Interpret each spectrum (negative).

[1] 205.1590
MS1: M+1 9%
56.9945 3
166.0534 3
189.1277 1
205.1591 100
Best ion formula, uncertain: C14H21O-. A better scan would help confirm this. Observed at 400 s. CE 35.

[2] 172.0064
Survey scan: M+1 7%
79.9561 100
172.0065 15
Likely inorganic or metal-containing ion. Estimated probability 0.80. Observed at 382 s. CE 35.

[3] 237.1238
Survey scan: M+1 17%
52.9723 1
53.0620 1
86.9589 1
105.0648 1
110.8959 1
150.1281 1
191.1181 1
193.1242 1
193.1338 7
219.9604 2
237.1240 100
Best ion formula, uncertain: C12H17N2O3-. Observed at 374 s. CE 35.

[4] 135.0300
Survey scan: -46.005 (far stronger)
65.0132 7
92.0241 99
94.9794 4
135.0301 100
Best ion formula, uncertain: C5H3N4O-. A better scan would help confirm this. Observed at 402 s. CE 35.

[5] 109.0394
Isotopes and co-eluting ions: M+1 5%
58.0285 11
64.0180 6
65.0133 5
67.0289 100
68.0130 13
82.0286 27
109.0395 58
Mass differences fit HCN to 82.0286, C2H2O to 67.0289. Observed at 378 s. CE 35.

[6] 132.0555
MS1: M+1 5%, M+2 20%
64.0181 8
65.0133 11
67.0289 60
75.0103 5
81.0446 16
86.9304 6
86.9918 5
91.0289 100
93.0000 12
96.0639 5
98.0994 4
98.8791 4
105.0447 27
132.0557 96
Best ion formula, uncertain: C7H6N3-. This spectrum alone may not be enough to confirm it. Observed at 403 s. CE 35.

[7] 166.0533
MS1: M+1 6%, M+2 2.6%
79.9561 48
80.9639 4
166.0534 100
Likely inorganic or metal-containing ion. A better scan would help confirm this. Estimated probability 0.78. Observed at 400 s. CE 35.

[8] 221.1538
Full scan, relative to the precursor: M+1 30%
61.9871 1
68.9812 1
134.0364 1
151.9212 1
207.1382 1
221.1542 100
Ion formula C14H21O2-; adduct and structure open. A better scan would help confirm this. Observed at 389 s. CE 35.

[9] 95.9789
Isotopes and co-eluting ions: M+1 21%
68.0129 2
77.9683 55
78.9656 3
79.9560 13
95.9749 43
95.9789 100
Likely inorganic or metal-containing ion. Estimated probability 0.80. Observed at 374 s. CE 35.

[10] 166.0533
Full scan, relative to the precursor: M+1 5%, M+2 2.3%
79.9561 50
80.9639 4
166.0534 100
Likely inorganic or metal-containing ion. A better scan would help confirm this. Estimated probability 0.78. Observed at 383 s. CE 35.

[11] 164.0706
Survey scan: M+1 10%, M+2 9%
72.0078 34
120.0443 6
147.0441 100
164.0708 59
Ion formula C9H10NO2-; adduct and structure open. A better scan would help confirm this. Observed at 387 s. CE 35.

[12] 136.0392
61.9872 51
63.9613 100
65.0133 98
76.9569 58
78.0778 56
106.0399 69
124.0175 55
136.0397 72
Best ion formula, uncertain: C7H6NO2-. A better scan would help confirm this. Some main peaks are unassigned, so the spectrum may be mixed. Observed at 392 s. CE 35.

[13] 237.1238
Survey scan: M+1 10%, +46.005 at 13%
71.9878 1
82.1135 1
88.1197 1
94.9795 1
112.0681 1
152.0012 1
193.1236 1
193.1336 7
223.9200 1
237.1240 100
Best ion formula, uncertain: C12H17N2O3-. A better scan would help confirm this. Observed at 396 s. CE 35.

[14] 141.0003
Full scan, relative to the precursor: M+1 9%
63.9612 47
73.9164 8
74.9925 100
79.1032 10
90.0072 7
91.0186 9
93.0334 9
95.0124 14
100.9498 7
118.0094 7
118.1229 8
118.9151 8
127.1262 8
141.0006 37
Best ion formula, uncertain: C6H5O2S-. A better scan would help confirm this. Observed at 383 s. CE 35.

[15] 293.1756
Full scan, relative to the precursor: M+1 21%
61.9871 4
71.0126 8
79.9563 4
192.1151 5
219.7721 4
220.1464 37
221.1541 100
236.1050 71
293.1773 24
Likely CC(C)(C)C1=CC(O)(CCC(=O)O)C=C(C(C)(C)C)C1=O or a close isomer (C17H26O4, [M-H]-). Likely class: Prenol lipids. Estimated probability 0.81. Observed at 402 s. CE 35.
Chance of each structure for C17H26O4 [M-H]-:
CC(C)(C)C1=CC(O)(CCC(=O)O)C=C(C(C)(C)C)C1=O, p=0.43
other, p=0.57
Peak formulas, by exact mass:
220.1464 = C14H20O2-•
221.1541 = C14H21O2- (loss of C3H4O2)
236.1050 = C13H16O4-•
293.1773 = precursor

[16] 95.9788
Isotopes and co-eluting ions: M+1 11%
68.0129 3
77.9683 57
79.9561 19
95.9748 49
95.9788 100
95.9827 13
Likely inorganic or metal-containing ion. Estimated probability 0.80. Observed at 405 s. CE 35.

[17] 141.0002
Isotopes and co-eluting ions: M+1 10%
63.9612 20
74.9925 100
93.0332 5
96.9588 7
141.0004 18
Likely inorganic or metal-containing ion. A better scan would help confirm this. Estimated probability 0.78. Observed at 400 s. CE 35.

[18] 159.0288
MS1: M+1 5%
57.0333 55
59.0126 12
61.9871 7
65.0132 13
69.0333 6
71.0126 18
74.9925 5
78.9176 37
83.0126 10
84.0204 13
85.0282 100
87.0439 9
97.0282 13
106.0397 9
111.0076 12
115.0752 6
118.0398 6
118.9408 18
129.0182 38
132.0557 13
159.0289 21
Likely formula C6H8O5 ([M-H]-, ion C6H7O5-). Observed at 400 s. CE 35.

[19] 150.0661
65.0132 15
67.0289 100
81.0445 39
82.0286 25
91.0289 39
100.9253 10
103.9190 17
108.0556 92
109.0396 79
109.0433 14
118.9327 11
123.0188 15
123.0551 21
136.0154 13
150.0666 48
Mass differences fit HCN to 123.0551, C2H2O to 108.0556. Observed at 377 s. CE 35.

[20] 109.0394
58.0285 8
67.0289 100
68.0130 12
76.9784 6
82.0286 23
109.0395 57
Mass differences fit HCN to 82.0286, C2H2O to 67.0289. Observed at 404 s. CE 35.

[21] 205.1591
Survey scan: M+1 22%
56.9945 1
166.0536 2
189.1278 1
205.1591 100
Best ion formula, uncertain: C14H21O-. A better scan would help confirm this. Observed at 376 s. CE 35.

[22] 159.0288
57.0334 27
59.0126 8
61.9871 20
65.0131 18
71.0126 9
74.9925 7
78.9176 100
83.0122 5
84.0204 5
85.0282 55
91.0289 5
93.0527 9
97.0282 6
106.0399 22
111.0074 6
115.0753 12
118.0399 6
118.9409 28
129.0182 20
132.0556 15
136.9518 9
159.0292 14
Best ion formula, uncertain: C6H7O5-. Some main peaks are unassigned, so the spectrum may be mixed. Observed at 389 s. CE 35.

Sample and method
Instrument: Q Exactive
Setting: Puget Sound seawater, 8 m depth, summer
Method: HILIC negative mode DDA
Treatment: 13C7,15N-labelled homarine
Material: marine particulate matter on filter
Latitude and longitude as deposited: 48.15 N, 123.01 W
Time: 96 hours
Dose: 90 nM
Title: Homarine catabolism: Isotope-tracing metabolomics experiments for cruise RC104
